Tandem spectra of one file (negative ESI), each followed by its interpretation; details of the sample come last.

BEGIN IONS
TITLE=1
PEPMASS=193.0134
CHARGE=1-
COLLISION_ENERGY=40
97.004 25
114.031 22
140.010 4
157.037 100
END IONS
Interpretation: Likely Allantoin, NC(=O)NC1N=C(O)N=C1O (C4H6N4O3, [M+Cl]-). Class: Azoles. This ion alone may not settle the call. RT 1.3 min.

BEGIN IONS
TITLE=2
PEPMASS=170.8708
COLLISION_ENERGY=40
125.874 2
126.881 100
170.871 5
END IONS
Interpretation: Reads as inorganic or metal-containing ion. RT 3.0 min.

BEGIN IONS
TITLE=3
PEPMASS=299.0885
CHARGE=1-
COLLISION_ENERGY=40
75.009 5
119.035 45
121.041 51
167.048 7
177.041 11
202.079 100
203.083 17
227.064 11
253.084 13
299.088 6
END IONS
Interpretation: Best ion formula, uncertain: C12H15N2O7-. RT 1.8 min.

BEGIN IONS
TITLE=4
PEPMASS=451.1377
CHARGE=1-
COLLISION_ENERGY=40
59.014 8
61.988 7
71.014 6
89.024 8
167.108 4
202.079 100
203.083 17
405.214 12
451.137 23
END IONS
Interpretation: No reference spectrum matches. Formula: undetermined. Low-mass fragments fit 89.024 C3H5O3-, 71.014 C3H3O2-, 59.014 C2H3O2-. RT 1.4 min.

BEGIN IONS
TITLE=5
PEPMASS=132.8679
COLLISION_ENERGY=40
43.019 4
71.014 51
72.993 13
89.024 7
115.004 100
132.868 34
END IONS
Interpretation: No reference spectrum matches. Formula: undetermined. The spectrum may be mixed. RT 2.3 min.

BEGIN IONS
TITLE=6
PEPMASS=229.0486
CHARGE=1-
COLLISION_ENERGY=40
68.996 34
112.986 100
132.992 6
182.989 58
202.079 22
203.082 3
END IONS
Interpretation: Best ion formula, uncertain: C11H10NaO4-. This ion alone may not settle the call. RT 1.9 min.

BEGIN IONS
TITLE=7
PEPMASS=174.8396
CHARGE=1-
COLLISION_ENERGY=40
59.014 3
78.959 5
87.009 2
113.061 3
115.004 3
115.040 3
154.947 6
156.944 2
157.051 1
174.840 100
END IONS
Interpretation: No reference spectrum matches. Formula: undetermined. RT 1.6 min.

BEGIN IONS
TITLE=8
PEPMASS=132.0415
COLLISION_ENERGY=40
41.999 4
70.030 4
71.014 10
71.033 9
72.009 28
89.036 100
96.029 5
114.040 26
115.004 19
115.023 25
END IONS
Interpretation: C3H6N3O3-; most likely C3H7N3O3 as [M-H]-. No structure assigned. RT 2.1 min.
Ranked candidates for C3H7N3O3 [M-H]-: 2-ureidoglycine, NC(=O)NC(N)C(=O)O, p=0.14; 2-(carbamoylamino)-2-hydroxyacetamide, NC(=O)NC(O)C(N)=O, p=0.07; 2-(2-carbamoylhydrazinyl)acetic acid, NC(=O)NNCC(=O)O, p=0.05; N-(Carboxyaminomethyl)urea, NC(=O)NCNC(=O)O, p=0.04; not listed, p=0.70

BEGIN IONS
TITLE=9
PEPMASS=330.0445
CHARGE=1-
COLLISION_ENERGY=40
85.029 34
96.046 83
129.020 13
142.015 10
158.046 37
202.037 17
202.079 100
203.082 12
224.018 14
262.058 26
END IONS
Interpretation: C10H13NNaO10-; most likely C9H13NO8 as [M-H+HCOONa]-. No structure assigned. This ion alone may not settle the call. RT 2.2 min.

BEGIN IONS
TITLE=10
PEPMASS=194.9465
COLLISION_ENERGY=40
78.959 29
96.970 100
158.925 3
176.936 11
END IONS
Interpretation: Reads as inorganic or metal-containing ion. RT 2.3 min.

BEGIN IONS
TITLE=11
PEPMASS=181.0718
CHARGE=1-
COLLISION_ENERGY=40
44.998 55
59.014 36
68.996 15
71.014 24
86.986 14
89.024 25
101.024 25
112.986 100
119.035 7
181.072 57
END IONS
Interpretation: [M-H]- of C6H14O6; probably Mannitol, OCC(O)C(O)C(O)C(O)CO or a near isomer. RT 1.9 min.
Ranked candidates for C6H14O6 [M-H]-: Mannitol, OCC(O)C(O)C(O)C(O)CO, p=0.85; not listed, p=0.15

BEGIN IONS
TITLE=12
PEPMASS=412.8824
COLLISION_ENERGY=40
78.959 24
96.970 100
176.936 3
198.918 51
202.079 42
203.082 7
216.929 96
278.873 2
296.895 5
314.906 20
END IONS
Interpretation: Reads as inorganic or metal-containing ion. RT 2.3 min.

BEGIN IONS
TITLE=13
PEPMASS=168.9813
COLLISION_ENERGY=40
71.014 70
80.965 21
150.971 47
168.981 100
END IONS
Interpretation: Likely 3-sulfolactic acid, O=C(O)C(O)CS(=O)(=O)O (C3H6O6S, [M-H]-). RT 2.3 min.
Ranked candidates for C3H6O6S [M-H]-: 3-sulfolactic acid, O=C(O)C(O)CS(=O)(=O)O, p=0.77; not listed, p=0.23

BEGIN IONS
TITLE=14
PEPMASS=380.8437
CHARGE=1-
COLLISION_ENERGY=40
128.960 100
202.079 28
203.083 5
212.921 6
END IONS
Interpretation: Reads as inorganic or metal-containing ion. RT 1.7 min.

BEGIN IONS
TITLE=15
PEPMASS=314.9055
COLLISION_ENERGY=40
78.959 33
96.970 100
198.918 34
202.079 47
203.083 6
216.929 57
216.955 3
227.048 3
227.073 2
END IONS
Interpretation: Reads as inorganic or metal-containing ion. RT 2.3 min.

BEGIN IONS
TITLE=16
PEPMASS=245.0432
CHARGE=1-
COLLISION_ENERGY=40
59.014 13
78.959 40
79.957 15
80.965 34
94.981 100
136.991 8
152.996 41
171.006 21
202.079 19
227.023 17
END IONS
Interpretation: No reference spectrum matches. Formula: undetermined. Low-mass fragments fit 59.014 C2H3O2-. The spectrum may be mixed. RT 2.1 min.

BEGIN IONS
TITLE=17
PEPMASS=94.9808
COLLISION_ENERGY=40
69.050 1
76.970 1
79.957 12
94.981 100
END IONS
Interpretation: Tentatively Methanesulfonic acid, CS(=O)(=O)O (CH4O3S, [M-H]-). RT 1.4 min.
Ranked candidates for CH4O3S [M-H]-: Methanesulfonic acid, CS(=O)(=O)O, p=0.60; methanesulfinoperoxoic acid, CS(=O)OO, p=0.11; not listed, p=0.29

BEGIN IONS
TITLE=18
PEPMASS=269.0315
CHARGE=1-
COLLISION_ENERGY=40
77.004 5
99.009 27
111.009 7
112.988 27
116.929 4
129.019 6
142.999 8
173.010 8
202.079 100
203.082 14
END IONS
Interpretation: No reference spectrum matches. Formula: undetermined. Low-mass fragments fit 173.010 C6H5O6-, 142.999 C5H3O5-, 99.009 C4H3O3-. RT 1.4 min.

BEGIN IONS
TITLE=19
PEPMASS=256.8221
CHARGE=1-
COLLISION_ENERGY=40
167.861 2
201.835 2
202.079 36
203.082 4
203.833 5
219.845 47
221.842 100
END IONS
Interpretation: Reads as inorganic or metal-containing ion. RT 3.7 min.

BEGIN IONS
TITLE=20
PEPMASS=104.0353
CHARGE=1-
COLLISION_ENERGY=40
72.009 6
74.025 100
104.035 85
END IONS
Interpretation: Best structure, with high confidence: SERINE, NC(CO)C(=O)O (C3H7NO3, [M-H]-). Class: Carboxylic acids and derivatives. RT 2.1 min.
Ranked candidates for C3H7NO3 [M-H]-: SERINE, NC(CO)C(=O)O, p=0.91; not listed, p=0.09

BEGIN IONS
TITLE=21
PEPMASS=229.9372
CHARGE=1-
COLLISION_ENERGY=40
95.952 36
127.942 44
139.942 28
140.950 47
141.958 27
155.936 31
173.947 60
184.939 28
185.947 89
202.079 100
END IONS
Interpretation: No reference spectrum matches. Formula: undetermined. Precursor loses CO2 to 185.947, C2H2O3 to 155.936. RT 2.1 min.

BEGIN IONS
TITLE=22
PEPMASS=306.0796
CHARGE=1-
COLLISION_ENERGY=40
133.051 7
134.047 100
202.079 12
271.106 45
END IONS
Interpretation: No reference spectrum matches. Formula: undetermined. Low-mass fragments fit 134.047 C5H4N5-, 133.051 C5H9O4-. RT 1.5 min.

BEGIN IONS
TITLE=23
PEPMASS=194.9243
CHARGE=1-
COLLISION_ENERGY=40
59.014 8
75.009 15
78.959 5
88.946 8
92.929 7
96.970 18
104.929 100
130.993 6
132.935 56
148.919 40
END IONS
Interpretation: Reads as inorganic or metal-containing ion. RT 2.4 min.

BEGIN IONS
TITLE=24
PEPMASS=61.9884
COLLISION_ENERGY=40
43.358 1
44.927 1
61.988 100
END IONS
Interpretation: Ion formula NO3-; adduct and structure open. May be an in-source fragment. RT 1.7 min.

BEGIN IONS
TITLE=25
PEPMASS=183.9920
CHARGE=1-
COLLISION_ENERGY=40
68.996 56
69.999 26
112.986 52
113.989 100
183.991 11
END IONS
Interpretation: Best ion formula, uncertain: C3HF6O2-. The selected precursor is its M+1 isotope peak. RT 3.3 min.

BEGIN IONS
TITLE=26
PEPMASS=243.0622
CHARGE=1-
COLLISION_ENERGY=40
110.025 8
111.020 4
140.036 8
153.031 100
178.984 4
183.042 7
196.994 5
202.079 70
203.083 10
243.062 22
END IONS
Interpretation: Tentatively Pseudouridine, O=c1[nH]cc(C2OC(CO)C(O)C2O)c(=O)[nH]1 (C9H12N2O6, [M-H]-). RT 1.7 min.
Ranked candidates for C9H12N2O6 [M-H]-: Pseudouridine, O=c1[nH]cc(C2OC(CO)C(O)C2O)c(=O)[nH]1, p=0.50; O=C1C=NC(C2OC(CO)C(O)C2O)C(=O)N1, p=0.10; 5-(3,4,5-trihydroxyoxan-2-yl)-1H-pyrimidine-2,4-dione, O=c1[nH]cc(C2OCC(O)C(O)C2O)c(=O)[nH]1, p=0.04; O=c1[nH]cc(C2(O)CC(O)C(CO)O2)c(=O)[nH]1, p=0.03; O=[N+]([O-])c1c[nH]cc1C1OC(CO)C(O)C1O, p=0.03; not listed, p=0.30

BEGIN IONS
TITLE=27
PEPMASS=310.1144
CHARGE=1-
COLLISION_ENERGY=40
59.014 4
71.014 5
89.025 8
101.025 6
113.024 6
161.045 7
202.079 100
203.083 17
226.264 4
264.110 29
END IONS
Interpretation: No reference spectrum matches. Formula: undetermined. Precursor loses CH2O2 to 264.110. Low-mass fragments fit 113.024 C5H5O3-, 101.025 C4H5O3-, 89.025 C3H5O3-. RT 1.7 min.

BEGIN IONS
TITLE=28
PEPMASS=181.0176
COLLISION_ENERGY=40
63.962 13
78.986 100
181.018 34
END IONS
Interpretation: C5H9O5S-; most likely C5H10O5S as [M-H]-. No structure assigned. RT 1.4 min.

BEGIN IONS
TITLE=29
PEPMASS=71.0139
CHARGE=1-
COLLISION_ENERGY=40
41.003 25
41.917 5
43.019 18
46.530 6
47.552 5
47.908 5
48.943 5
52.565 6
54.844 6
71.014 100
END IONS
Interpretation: Ion formula C3H3O2-; adduct and structure open. RT 1.9 min.

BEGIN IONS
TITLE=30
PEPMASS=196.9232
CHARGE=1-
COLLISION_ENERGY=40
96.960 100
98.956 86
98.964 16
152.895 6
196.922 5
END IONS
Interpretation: Reads as inorganic or metal-containing ion. RT 2.5 min.

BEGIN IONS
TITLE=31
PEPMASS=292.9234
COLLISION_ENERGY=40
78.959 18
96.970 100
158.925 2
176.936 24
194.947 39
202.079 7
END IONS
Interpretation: Reads as inorganic or metal-containing ion. RT 2.3 min.

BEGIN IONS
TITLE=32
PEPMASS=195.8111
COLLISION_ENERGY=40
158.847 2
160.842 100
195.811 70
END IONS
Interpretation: Reads as inorganic or metal-containing ion. RT 1.6 min.

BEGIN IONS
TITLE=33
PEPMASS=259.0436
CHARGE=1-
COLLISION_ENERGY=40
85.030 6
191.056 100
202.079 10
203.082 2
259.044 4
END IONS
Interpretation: Likely Quinic acid, O=C(O)C1(O)CC(O)C(O)C(O)C1 (C7H12O6, [M-H+HCOONa]-). Class: Organooxygen compounds. This ion alone may not settle the call. RT 2.0 min.

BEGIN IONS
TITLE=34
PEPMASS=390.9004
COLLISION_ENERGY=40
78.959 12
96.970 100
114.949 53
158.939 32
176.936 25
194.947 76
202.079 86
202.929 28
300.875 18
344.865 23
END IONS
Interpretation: Reads as inorganic or metal-containing ion. RT 2.3 min.

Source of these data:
Mass spectrometer: Thermo Orbitrap Exploris 240
Run details: run type: pooled QC; material: Plant; treatment factor: No Treatment; tissue factor: Pooled Sample; chromatography: HILIC; Acquity BEH (50 mm length × 2.1 mm i.d. 1.7 µm particle size)
Project: Untargeted analysis of Gastrolobium bilobum
Accession: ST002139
